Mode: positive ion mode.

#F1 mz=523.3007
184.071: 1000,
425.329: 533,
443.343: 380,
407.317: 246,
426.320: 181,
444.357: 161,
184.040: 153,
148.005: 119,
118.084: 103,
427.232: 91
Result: Precursor loses SO3 to 443.343. Low-mass fragments fit 118.084 C5H12NO2+. tR 368 s.

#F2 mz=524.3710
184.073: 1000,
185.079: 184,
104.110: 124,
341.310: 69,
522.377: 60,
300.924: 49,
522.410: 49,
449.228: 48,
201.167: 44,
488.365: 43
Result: Ion formula C26H55NO7P+; adduct and structure open. Likely class: Glycerophospholipids. A better scan would help confirm this. Estimated probability 0.98. tR 381 s.

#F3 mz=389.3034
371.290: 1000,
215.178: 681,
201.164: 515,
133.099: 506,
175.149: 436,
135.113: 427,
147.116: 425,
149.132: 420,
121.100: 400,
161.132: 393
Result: Ion formula C25H41O3+; adduct and structure open. Likely class: Steroids and steroid derivatives. A better scan would help confirm this. Estimated probability 0.97. tR 385 s.
Ranked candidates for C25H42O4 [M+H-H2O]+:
Methyl Deoxycholate, COC(=O)CCC(C)C1CCC2C3CCC4CC(O)CCC4(C)C3CC(O)C12C: 20%
COC1CCC2(C)C(CCC3C2CC(O)C2(C)C(C(C)CCC(=O)O)CCC32)C1: 3%
none of these: 77%

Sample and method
Source given for the study: animalia
MS platform: maXis
Preparation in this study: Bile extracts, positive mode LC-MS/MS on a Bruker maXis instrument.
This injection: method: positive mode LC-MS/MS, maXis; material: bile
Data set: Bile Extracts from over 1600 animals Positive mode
